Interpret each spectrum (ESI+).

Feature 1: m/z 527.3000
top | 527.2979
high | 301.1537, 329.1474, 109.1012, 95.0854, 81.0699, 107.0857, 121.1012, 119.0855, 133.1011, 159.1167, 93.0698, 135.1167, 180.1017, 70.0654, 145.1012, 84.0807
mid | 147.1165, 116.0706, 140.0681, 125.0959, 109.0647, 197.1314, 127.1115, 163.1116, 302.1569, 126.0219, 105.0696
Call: Fragments with one fitting formula: 159.1167 C12H15+, 147.1165 C11H15+, 145.1012 C11H13+, 135.1167 C10H15+, 119.0855 C9H11+, 116.0706 C5H10NO2+, 109.1012 C8H13+, 107.0857 C8H11+, 105.0696 C8H9+, 95.0854 C7H11+, 93.0698 C7H9+, 84.0807 C5H10N+, 81.0699 C6H9+, 70.0654 C4H8N+. Commonly read as 84.0807 (lysine or pipecolate immonium), 70.0654 (proline immonium), though other structures fit. No confident formula. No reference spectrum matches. RT 3.4 min.

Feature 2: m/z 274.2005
top | 229.1420 [C12H21O4+], 81.0700 [C6H9+], 105.0697 [C8H9+], 147.1172 [C11H15+], 95.0854 [C7H11+], 219.1382, 133.1010, 107.0854 [C8H11+], 119.0856 [C9H11+]
high | 157.0860 [C8H13O3+], 145.1010 [C11H13+], 181.1221 [C11H17O2+], 93.0699 [C7H9+], 189.0551, 121.1013, 135.1164 [C10H15+], 232.1213, 91.0541 [C7H7+], 255.2105, 109.1010 [C8H13+], 173.1323 [C13H17+], 147.0805 [C10H11O+], 195.1380 [C12H19O2+], 69.0701 [C5H9+], 67.0546 [C5H7+], 56.9653, 191.1429 [C13H19O+], 79.0544 [C6H7+]
Call: Ion C14H28NO4+, likely [M+NH4]+ of C14H24O4; structure open. RT 3.4 min.

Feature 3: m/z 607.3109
top | 180.1018 [C10H14NO2+]
high | 303.1695 [C17H23N2O3+]
mid | 124.0756 [C7H10NO+], 181.1052, 304.1727, 317.1487 [C17H21N2O4+]
Call: Best ion formula, uncertain: C33H43N4O7+. Class: Tetrapyrroles and derivatives. RT 3.5 min.

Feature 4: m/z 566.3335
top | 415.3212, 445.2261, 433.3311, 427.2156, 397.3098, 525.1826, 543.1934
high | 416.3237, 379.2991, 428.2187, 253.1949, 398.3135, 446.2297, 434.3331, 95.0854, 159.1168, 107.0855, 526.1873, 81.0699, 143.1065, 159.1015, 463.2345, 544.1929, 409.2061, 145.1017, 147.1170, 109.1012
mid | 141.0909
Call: The ion is C27H52NO9S+. A better scan would help confirm this. RT 3.5 min.

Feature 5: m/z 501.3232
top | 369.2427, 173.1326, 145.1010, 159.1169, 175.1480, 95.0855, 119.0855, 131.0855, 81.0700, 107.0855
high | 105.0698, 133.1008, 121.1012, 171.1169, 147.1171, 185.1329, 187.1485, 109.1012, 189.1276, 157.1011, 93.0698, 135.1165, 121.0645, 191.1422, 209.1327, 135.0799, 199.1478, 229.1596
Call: Fragments with one fitting formula: 173.1326 C13H17+, 171.1169 C13H15+, 159.1169 C12H15+, 157.1011 C12H13+, 147.1171 C11H15+, 145.1010 C11H13+, 135.1165 C10H15+, 131.0855 C10H11+, 119.0855 C9H11+, 109.1012 C8H13+, 107.0855 C8H11+, 105.0698 C8H9+, 95.0855 C7H11+, 93.0698 C7H9+, 81.0700 C6H9+. No confident formula. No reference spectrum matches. RT 3.5 min.

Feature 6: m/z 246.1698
top | 229.1433 [C12H21O4+]
high | 124.0869, 147.1167 [C11H15+], 165.1272 [C11H17O+], 230.1469
mid | 81.0701 [C6H9+], 105.0698 [C8H9+], 123.1170 [C9H15+], 157.1006 [C12H13+], 119.0855 [C9H11+], 175.1118 [C12H15O+], 121.1013, 107.0853 [C8H11+], 211.1312, 69.0703 [C5H9+]
Call: Tentatively the lipid FA 12:2;O2 (C12H20O4, [M+NH4]+). RT 3.5 min.

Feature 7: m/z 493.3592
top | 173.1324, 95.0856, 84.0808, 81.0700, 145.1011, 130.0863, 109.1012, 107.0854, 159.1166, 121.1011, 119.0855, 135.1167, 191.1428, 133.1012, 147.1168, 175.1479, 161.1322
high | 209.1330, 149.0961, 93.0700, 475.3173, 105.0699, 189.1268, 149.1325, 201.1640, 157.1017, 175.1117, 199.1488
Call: Fragments with one fitting formula: 173.1324 C13H17+, 161.1322 C12H17+, 159.1166 C12H15+, 157.1017 C12H13+, 149.1325 C11H17+, 147.1168 C11H15+, 145.1011 C11H13+, 135.1167 C10H15+, 119.0855 C9H11+, 109.1012 C8H13+, 107.0854 C8H11+, 105.0699 C8H9+, 95.0856 C7H11+, 93.0700 C7H9+, 84.0808 C5H10N+, 81.0700 C6H9+. Commonly read as 84.0808 (lysine or pipecolate immonium), though other structures fit. No confident formula. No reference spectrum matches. RT 3.5 min.

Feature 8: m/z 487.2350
top | 353.2474, 243.1377 [C16H19O2+], 307.2411 [C23H31+]
high | 371.2580, 354.2510, 335.2365, 389.2687 [C24H37O4+], 145.1011 [C11H13+], 197.1323 [C15H17+], 147.1167 [C11H15+], 159.1167 [C12H15+]
mid | 199.1480 [C15H19+], 107.0854 [C8H11+], 244.1414, 308.2437, 372.2618, 81.0700 [C6H9+], 213.1637 [C16H21+], 121.1011, 109.1011 [C8H13+], 95.0855 [C7H11+], 119.0855 [C9H11+], 133.1010, 161.1325 [C12H17+], 93.0699 [C7H9+], 271.1687 [C18H23O2+], 157.1011 [C12H13+], 245.1534 [C16H21O2+]
Call: Ion C24H39O8S+, likely [M+H]+ of C24H38O8S; structure open. Class: Steroids and steroid derivatives. RT 3.5 min.

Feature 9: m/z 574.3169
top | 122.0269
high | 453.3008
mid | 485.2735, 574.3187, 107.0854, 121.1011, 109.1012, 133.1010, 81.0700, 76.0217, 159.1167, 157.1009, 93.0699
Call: Fragments with one fitting formula: 159.1167 C12H15+, 157.1009 C12H13+, 109.1012 C8H13+, 107.0854 C8H11+, 93.0699 C7H9+, 81.0700 C6H9+. Tentative formulas, best first: C32H48NO6S+ (score 0.10, explains 100%). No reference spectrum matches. RT 3.5 min.

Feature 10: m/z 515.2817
top | 142.0263 [C6H6O4+•]
high | 462.2669, 126.0219, 337.2526, 515.2740
mid | 319.2421, 209.1325 [C16H17+], 227.1430 [C16H19O+], 159.1166 [C12H15+], 107.0855 [C8H11+], 147.1168 [C11H15+], 124.0427, 145.1013 [C11H13+], 199.1482 [C15H19+], 109.1010 [C8H13+], 81.0700 [C6H9+], 95.0857 [C7H11+], 121.1013, 211.1483 [C16H19+], 213.1633 [C16H21+], 135.1170 [C10H15+], 208.0640
Call: Ion C24H44NaO10+, likely [M+Na]+ of C24H44O10; structure open. This ion alone may not settle the call. RT 3.5 min.

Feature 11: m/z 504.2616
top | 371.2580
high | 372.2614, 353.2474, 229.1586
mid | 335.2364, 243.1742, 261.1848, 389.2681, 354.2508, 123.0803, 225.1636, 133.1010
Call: The ion is C24H42NO8S+. RT 3.5 min.

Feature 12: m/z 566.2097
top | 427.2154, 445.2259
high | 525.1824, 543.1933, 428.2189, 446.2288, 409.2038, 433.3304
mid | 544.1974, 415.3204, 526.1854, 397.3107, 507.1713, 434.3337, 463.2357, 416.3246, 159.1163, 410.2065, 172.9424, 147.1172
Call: Best ion formula, uncertain: C31H33O10+. What was isolated is the M+1 isotope of that ion. RT 3.5 min.

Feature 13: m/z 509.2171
top | 411.2505 [C24H36NaO4+]
high | 412.2539, 184.0732 [C9H12O4+•]
mid | 104.1069, 81.0700 [C6H9+], 277.2160 [C18H29O2+], 107.0856 [C8H11+], 371.2583
Call: Ion C24H38NaO8S+, likely [M+Na]+ of C24H38O8S; structure open. Class: Steroids and steroid derivatives. A better scan would help confirm this. RT 3.5 min.
Chance of each structure for C24H38O8S [M+Na]+: CC(CCC(=O)O)C1CCC2C3C(O)CC4CC(OS(=O)(=O)O)CCC4(C)C3CC(=O)C12C (in silico) 10% | CC(CCC(=O)O)C1CCC2C3C(OS(=O)(=O)O)CC4CC(=O)CCC4(C)C3CC(O)C12C 10% | other 80%

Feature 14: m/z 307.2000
top | 182.1174 [C10H16NO2+]
high | 122.0963 [C8H12N+], 247.1802 [C15H23N2O+]
mid | 183.1209, 164.1069 [C10H14NO+], 307.2000 [precursor], 126.0913 [C7H12NO+], 83.0857 [C6H11+], 160.0790
Call: Best ion formula, uncertain: C17H27N2O3+. RT 3.5 min.

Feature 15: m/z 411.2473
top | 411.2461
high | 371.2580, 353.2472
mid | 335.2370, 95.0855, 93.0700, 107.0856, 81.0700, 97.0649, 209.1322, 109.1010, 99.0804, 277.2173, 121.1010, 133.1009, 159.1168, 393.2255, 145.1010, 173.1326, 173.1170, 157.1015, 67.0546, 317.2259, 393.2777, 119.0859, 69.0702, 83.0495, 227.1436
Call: Fragments with one fitting formula: 173.1326 C13H17+, 159.1168 C12H15+, 157.1015 C12H13+, 145.1010 C11H13+, 119.0859 C9H11+, 109.1010 C8H13+, 107.0856 C8H11+, 95.0855 C7H11+, 93.0700 C7H9+, 83.0495 C5H7O+, 81.0700 C6H9+, 69.0702 C5H9+, 67.0546 C5H7+. No confident formula. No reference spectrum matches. RT 3.5 min.

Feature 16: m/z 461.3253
top | 173.1324 [C13H17+], 159.1168 [C12H15+], 161.1324 [C12H17+], 95.0855 [C7H11+], 119.0854 [C9H11+], 145.1011 [C11H13+], 133.1011
high | 107.0854 [C8H11+], 177.1272 [C12H17O+], 187.1481 [C14H19+], 157.1011 [C12H13+], 147.1167 [C11H15+], 121.1011, 81.0700 [C6H9+], 109.1012 [C8H13+], 105.0698 [C8H9+], 131.0854 [C10H11+], 93.0699 [C7H9+], 185.1324 [C14H17+], 171.1167 [C13H15+], 135.1167 [C10H15+], 126.0218, 337.2516, 199.1481 [C15H19+], 425.3071 [C28H41O3+], 149.1325 [C11H17+], 175.1479 [C13H19+], 407.2950 [C28H39O2+]
Call: The ion is C28H45O5+. A better scan would help confirm this. RT 3.5 min.

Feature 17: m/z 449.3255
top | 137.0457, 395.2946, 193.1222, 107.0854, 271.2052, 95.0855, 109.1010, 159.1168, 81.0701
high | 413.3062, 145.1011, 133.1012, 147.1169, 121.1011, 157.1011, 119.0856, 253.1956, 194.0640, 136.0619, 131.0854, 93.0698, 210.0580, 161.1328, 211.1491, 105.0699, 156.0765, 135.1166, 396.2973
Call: Neutral losses: 2 H2O to 413.3062, 3 H2O to 395.2946. Fragments with one fitting formula: 161.1328 C12H17+, 159.1168 C12H15+, 157.1011 C12H13+, 156.0765 C6H10N3O2+, 147.1169 C11H15+, 145.1011 C11H13+, 135.1166 C10H15+, 131.0854 C10H11+, 119.0856 C9H11+, 109.1010 C8H13+, 107.0854 C8H11+, 105.0699 C8H9+, 95.0855 C7H11+, 93.0698 C7H9+, 81.0701 C6H9+. No confident formula. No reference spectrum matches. RT 3.5 min.

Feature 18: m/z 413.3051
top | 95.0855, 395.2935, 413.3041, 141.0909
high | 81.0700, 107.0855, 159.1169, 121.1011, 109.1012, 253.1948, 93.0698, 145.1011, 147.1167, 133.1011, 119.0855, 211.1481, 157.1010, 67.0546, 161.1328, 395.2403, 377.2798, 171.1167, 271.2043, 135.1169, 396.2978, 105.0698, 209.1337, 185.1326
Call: Neutral losses: H2O to 395.2935. Fragments with one fitting formula: 171.1167 C13H15+, 161.1328 C12H17+, 159.1169 C12H15+, 157.1010 C12H13+, 147.1167 C11H15+, 145.1011 C11H13+, 135.1169 C10H15+, 119.0855 C9H11+, 109.1012 C8H13+, 107.0855 C8H11+, 105.0698 C8H9+, 95.0855 C7H11+, 93.0698 C7H9+, 81.0700 C6H9+, 67.0546 C5H7+. No confident formula. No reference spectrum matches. RT 3.6 min.

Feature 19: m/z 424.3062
top | 371.2581 [C24H35O3+]
high | 353.2475 [C24H33O2+], 372.2615
mid | 335.2365 [C24H31O+], 354.2509, 389.2685 [C24H37O4+], 159.1167 [C12H15+], 424.3063 [precursor], 126.0220
Call: [M+NH4]+ of C24H38O5; probably 3-Dehydrocholic acid, CC(CCC(=O)O)C1CCC2C3C(O)CC4CC(=O)CCC4(C)C3CC(O)C12C or a near isomer. Class: Steroids and steroid derivatives. RT 3.6 min.
Chance of each structure for C24H38O5 [M+NH4]+: 3-Dehydrocholic acid, CC(CCC(=O)O)C1CCC2C3C(O)CC4CC(=O)CCC4(C)C3CC(O)C12C 39% | other 61%

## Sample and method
Organism: Mus musculus
Instrument: Q Exactive
Study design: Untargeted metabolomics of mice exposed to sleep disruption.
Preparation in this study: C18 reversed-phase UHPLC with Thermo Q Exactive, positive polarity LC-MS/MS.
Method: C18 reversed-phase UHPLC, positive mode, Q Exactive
Strain: C57BL/6N
Treatment: sleep disruption (group not specified)
Project: ONR MouseStudy
Tags: Sleep disruption
MassIVE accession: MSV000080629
